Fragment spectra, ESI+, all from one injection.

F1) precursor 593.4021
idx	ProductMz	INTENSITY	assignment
1	593.4018	100.0	C32H58NaO8+ (precursor)
2	591.3824	44.5
3	213.0725	30.9	C8H14NaO5+
4	533.3786	22.0	C30H54NaO6+ (loss of C2H4O2)
5	479.2651	14.2
6	481.2760	12.5	C24H42NaO8+ (loss of C8H16)
7	214.0756	9.7
8	534.3836	9.7
9	421.2560	9.4	C22H38NaO6+ (loss of C10H20O2)
10	211.0553	8.5
11	185.0744	8.2
12	165.0511	8.2	C7H10NaO3+
13	139.0700	7.4
14	294.1317	7.0
15	420.2655	6.8
16	149.0612	6.7
17	177.0530	6.3
18	101.0685	6.1
ID: Composition C32H58NaO8+; not identified further. It comes off at 10.1 min.

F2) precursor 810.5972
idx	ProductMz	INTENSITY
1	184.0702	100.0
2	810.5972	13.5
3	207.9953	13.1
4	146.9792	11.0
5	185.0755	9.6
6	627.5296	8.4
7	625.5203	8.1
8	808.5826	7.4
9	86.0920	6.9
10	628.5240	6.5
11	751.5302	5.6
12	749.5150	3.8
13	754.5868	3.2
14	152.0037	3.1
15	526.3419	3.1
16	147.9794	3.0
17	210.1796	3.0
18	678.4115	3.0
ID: Composition C46H85NO8P+; not identified further. It comes off at 9.6 min.

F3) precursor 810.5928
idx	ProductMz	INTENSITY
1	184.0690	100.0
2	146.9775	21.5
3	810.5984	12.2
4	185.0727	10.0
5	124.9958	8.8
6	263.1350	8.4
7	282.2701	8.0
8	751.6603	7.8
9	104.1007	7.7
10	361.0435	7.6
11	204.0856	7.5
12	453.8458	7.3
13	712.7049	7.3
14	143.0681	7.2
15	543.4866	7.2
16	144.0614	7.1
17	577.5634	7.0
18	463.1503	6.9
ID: Composition C46H85NO8P+; not identified further. This scan alone may not settle the call. It comes off at 7.7 min.

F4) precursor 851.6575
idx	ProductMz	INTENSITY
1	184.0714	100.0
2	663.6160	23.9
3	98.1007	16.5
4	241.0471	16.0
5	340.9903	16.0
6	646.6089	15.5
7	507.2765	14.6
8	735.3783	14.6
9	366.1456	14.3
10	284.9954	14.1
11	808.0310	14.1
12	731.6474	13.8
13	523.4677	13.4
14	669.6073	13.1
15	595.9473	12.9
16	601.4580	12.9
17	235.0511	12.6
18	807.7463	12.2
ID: Tentative composition C47H93N2NaO7P+. This ion alone may not settle the call. It comes off at 8.2 min.

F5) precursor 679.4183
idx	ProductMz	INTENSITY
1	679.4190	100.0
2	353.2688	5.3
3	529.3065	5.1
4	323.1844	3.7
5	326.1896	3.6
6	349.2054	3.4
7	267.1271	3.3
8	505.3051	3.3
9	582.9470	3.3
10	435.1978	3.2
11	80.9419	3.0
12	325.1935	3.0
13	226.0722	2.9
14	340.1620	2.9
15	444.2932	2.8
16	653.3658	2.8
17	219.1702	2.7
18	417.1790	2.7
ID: Tentative composition C39H60NaO8+. This ion alone may not settle the call. It comes off at 8.4 min.

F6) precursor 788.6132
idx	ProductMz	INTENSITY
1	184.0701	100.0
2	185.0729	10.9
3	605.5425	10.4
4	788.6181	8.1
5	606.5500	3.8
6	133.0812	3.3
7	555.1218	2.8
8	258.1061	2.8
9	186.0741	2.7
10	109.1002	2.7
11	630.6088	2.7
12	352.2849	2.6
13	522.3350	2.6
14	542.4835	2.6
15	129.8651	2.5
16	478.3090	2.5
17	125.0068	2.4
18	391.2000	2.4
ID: Tentative composition C44H87NO8P+. It comes off at 7.5 min.

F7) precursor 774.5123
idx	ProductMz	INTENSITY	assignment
1	774.5080	100.0	C44H73NO8P+ (precursor)
2	184.0713	53.7	C5H15NO4P+
3	772.4958	30.8
4	295.1191	20.3
5	714.4877	17.6
6	715.5003	15.1	C43H72O6P+ (loss of CHNO2)
7	277.1046	13.0
8	631.5486	12.9
9	334.1626	10.9
10	337.1230	10.6	C24H17O2+
11	335.1621	10.4
12	411.2029	8.7
13	187.1573	8.4
14	351.1776	8.2
15	713.4738	8.2
16	256.2005	7.7
17	325.1630	7.6
18	712.4701	7.5
ID: Tentative composition C44H73NO8P+. This scan alone may not settle the call. It comes off at 10.2 min.

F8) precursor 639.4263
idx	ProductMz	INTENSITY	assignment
1	219.1733	100.0	C15H23O+
2	639.4252	46.0	C39H59O7+ (precursor)
3	583.3706	26.6
4	220.1785	21.4
5	584.3658	21.0
6	203.1357	11.8
7	176.8232	10.8
8	264.2672	10.7
9	163.1034	10.5
10	292.1139	10.5
11	177.1062	10.0
12	97.0973	9.3
13	335.2011	9.2	C23H27O2+
14	345.2880	8.8
15	527.5422	8.8
16	204.1451	8.6
17	520.1944	8.2
18	219.2092	7.9	C16H27+
ID: Tentative composition C39H59O7+. This ion alone may not settle the call. It comes off at 8.5 min.

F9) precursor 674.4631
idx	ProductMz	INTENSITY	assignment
1	323.1859	100.0	C18H27O5+
2	267.1220	73.6	C14H19O5+
3	415.1736	47.7
4	433.1844	34.6	C23H29O8+
5	471.2375	27.5
6	324.1870	26.9
7	489.2516	25.0
8	527.3016	24.3
9	268.1248	18.0
10	434.1917	15.2
11	416.1786	13.2
12	472.2362	13.1
13	528.3065	12.7
14	219.1721	12.0	C15H23O+
15	545.3140	10.0
16	379.2470	9.5	C22H35O5+
17	163.1090	9.1
18	490.2540	8.6
ID: [M+NH4]+ of C39H60O8, probably CC(C)(C)c1cc(CCC(=O)OCC(CO)(CO)COC(=O)CCc2cc(C(C)(C)C)c(O)c(C(C)(C)C)c2)cc(C(C)(C)C)c1O. It comes off at 8.5 min.
Structure candidates for C39H60O8 [M+NH4]+, most likely first: CC(C)(C)c1cc(CCC(=O)OCC(CO)(CO)COC(=O)CCc2cc(C(C)(C)C)c(O)c(C(C)(C)C)c2)cc(C(C)(C)C)c1O: 0.77 | not listed: 0.23

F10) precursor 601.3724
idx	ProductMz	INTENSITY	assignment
1	323.1843	100.0	C18H27O5+
2	267.1199	97.6	C14H19O5+
3	415.1736	39.2	C23H27O7+ (loss of C12H26O)
4	163.1066	33.0
5	268.1251	26.7
6	471.2357	25.0	C27H35O7+ (loss of C8H18O)
7	107.0429	18.2
8	527.3011	15.5	C31H43O7+ (loss of C4H10O)
9	416.1803	14.5
10	472.2449	13.2
11	528.3037	13.1
12	433.1828	12.8	C23H29O8+ (loss of C12H24)
13	324.1909	12.2
14	219.1699	11.6
15	267.1685	10.4
16	161.0773	9.9
17	113.0538	9.2
18	99.0422	8.6
ID: C35H53O8+; most likely C35H52O8 as [M+H]+. No structure assigned. It comes off at 8.5 min.
Structure candidates for C35H52O8 [M+H]+, most likely first: CC(C)(C)c1cc(CCC(=O)OCC(CO)(CO)COC(=O)CCc2cc(C(C)(C)C)c(O)c(C(C)(C)C)c2)ccc1O (in silico): 0.12 | not listed: 0.88

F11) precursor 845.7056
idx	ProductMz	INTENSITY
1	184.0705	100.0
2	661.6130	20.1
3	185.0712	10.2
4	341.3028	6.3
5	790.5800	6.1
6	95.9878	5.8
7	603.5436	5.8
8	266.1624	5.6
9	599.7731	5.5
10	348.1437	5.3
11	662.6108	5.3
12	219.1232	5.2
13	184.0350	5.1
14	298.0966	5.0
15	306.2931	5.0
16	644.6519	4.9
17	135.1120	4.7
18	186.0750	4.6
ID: Tentative composition C48H98N2O7P+. This scan alone may not settle the call. It comes off at 9.4 min.

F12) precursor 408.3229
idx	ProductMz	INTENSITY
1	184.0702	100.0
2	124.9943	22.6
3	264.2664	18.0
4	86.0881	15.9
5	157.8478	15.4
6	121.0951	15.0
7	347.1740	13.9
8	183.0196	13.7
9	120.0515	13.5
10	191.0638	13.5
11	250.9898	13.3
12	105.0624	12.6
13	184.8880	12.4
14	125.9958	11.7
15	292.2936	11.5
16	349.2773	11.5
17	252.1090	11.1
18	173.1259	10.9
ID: Tentative composition C21H47NO4P+. Some main peaks are unassigned, so the spectrum may be mixed. It comes off at 9.5 min.

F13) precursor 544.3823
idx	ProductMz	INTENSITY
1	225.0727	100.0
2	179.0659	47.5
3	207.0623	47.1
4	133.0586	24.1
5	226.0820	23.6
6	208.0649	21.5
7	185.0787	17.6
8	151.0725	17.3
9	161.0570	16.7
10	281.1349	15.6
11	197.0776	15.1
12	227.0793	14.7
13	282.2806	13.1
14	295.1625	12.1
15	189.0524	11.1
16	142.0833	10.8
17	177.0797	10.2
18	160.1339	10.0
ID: Tentative composition C29H54NO8+. This scan alone may not settle the call. Some main peaks are unassigned, so the spectrum may be mixed. It comes off at 9.4 min.

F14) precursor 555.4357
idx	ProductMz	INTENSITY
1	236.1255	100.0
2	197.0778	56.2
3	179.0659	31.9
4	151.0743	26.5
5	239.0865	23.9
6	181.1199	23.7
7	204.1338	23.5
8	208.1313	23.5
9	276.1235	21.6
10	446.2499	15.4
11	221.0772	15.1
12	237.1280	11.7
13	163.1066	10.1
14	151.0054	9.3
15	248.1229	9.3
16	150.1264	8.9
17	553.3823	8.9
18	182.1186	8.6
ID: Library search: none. No confident formula. It comes off at 9.6 min.

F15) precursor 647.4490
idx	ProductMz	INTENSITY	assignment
1	335.2186	100.0
2	336.2239	26.8
3	264.2634	11.8
4	337.2343	5.9
5	78.0264	5.6
6	334.2376	5.0
7	333.2332	4.9
8	334.7357	4.9
9	591.3570	4.9
10	337.0966	4.9
11	264.2999	4.7
12	140.0646	4.5
13	223.0901	4.5
14	175.0961	4.5	C8H15O4+
15	261.9472	4.4
16	373.1556	4.4
17	185.0749	4.3
18	252.2619	4.3
ID: Tentative composition C36H64NaO8+. It comes off at 8.7 min.

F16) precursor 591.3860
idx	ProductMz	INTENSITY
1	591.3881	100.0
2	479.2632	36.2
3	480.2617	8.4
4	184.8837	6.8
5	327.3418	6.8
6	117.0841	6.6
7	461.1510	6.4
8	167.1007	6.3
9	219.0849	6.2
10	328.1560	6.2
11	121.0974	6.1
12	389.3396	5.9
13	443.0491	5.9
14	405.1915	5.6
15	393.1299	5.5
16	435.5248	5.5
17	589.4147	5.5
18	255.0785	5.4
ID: Tentative composition C34H55O8+. This scan alone may not settle the call. It comes off at 9.6 min.

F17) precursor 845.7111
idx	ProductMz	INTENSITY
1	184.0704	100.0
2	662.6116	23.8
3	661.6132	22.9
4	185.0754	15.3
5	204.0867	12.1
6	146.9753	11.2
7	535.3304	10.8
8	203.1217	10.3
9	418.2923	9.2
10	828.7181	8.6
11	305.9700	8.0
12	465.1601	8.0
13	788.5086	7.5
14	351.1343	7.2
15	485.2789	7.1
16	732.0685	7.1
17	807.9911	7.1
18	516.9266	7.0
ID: Tentative composition C48H98N2O7P+. It comes off at 8.7 min.

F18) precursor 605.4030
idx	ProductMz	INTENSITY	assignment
1	605.4019	100.0	C33H58NaO8+ (precursor)
2	493.2784	34.1	C25H42NaO8+ (loss of C8H16)
3	225.0743	29.2
4	179.0660	11.6	C8H12NaO3+
5	545.3790	10.8	C31H54NaO6+ (loss of C2H4O2)
6	494.2802	7.2
7	207.0632	7.1
8	381.1492	6.8	C17H26NaO8+
9	433.2550	6.1	C23H38NaO6+ (loss of C10H20O2)
10	151.0689	4.5
11	546.3743	4.2
12	377.1979	4.2
13	382.1552	3.7
14	437.2195	3.7
15	282.1369	3.6
16	299.1475	3.6
17	180.0701	3.6
18	281.1385	3.5	C15H21O5+
ID: C33H58NaO8+; most likely C33H58O8 as [M+Na]+. No structure assigned. This scan alone may not settle the call. It comes off at 10.2 min.

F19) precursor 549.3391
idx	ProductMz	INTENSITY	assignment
1	549.3401	100.0	C29H50NaO8+ (precursor)
2	489.3172	48.6	C27H46NaO6+ (loss of C2H4O2)
3	437.2154	34.4	C21H34NaO8+ (loss of C8H16)
4	225.0741	26.1
5	207.0623	15.0	C9H12NaO4+
6	490.3229	13.8
7	378.2211	12.1
8	438.2194	8.8
9	227.0879	8.6	C9H16NaO5+
10	377.1917	7.8	C19H30NaO6+ (loss of C10H20O2)
11	179.0622	7.3
12	419.2079	7.2
13	434.2613	6.9
14	140.0667	6.7
15	149.0807	6.7	C6H13O4+
16	190.1334	6.6
17	137.0598	6.3	C8H9O2+
18	547.4637	6.3
ID: C29H50NaO8+; most likely C29H50O8 as [M+Na]+. No structure assigned. This scan alone may not settle the call. It comes off at 8.9 min.

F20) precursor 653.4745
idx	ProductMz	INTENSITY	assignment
1	292.1545	100.0	C16H22NO4+
2	274.1422	54.6	C16H20NO3+
3	310.1658	50.2	C16H24NO5+
4	246.1482	32.2	C15H20NO2+
5	293.1550	24.5
6	311.1675	22.9
7	247.1301	18.9
8	228.1370	16.1	C15H18NO+
9	256.1312	13.3	C16H18NO2+
10	352.1754	11.6	C18H26NO6+
11	219.1367	10.9	C14H19O2+
12	264.2666	9.6	C18H34N+
13	265.1432	9.6	C15H21O4+
14	101.0647	8.9
15	294.1565	7.7
16	598.4042	7.5
17	486.3439	7.3	C26H48NO7+ (loss of C10H17NO)
18	150.1255	6.8
ID: Tentative composition C36H65N2O8+. It comes off at 9.8 min.

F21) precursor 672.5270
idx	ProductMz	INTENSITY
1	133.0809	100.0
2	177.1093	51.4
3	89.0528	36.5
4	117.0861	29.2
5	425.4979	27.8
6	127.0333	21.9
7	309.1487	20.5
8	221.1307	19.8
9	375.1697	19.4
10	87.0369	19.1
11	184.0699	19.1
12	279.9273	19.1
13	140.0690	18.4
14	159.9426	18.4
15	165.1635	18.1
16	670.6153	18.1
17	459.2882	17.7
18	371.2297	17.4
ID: Tentative composition C34H74NO11+. The call may need more than this one scan. Some main peaks are unassigned, so the spectrum may be mixed. It comes off at 8.2 min.

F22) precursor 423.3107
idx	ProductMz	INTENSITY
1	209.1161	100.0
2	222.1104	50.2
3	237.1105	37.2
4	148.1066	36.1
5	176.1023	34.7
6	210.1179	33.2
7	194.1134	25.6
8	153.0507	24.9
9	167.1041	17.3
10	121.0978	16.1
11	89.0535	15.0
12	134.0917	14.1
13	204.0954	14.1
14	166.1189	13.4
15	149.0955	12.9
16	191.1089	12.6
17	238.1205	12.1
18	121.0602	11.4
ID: Tentative composition C25H43O5+. This scan alone may not settle the call. Some main peaks are unassigned, so the spectrum may be mixed. It comes off at 9.0 min.

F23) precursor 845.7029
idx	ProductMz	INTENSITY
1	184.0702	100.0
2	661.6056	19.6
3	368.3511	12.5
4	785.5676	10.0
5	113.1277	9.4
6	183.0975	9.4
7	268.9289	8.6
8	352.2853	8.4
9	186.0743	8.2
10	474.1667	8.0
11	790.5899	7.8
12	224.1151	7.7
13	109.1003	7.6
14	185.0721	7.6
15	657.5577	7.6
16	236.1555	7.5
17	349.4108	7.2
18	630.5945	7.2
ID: Tentative composition C48H98N2O7P+. This scan alone may not settle the call. It comes off at 8.2 min.

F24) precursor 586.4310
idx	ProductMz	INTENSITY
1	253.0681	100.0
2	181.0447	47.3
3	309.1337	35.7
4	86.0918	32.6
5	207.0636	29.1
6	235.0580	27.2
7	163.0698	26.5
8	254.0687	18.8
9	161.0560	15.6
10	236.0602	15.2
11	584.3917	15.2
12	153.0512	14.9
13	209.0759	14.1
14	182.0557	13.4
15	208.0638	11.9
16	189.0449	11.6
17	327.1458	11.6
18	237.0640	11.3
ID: Tentative composition C32H60NO8+. This scan alone may not settle the call. It comes off at 9.6 min.

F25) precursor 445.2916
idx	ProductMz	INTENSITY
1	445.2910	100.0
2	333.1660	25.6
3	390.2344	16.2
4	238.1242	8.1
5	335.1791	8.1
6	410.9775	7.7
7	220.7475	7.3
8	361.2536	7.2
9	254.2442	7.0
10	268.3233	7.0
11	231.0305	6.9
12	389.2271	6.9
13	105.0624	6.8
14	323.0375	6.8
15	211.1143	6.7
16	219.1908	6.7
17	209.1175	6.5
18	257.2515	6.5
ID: Tentative composition C25H42NaO5+. This ion alone may not settle the call. It comes off at 8.9 min.

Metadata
Source given for the study: Homo sapiens
Instrument: maXis
Preparation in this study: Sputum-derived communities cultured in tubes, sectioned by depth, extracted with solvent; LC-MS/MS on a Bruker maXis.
Sample metadata: material: sputum culture section
Project: 3D WinCF Tubes
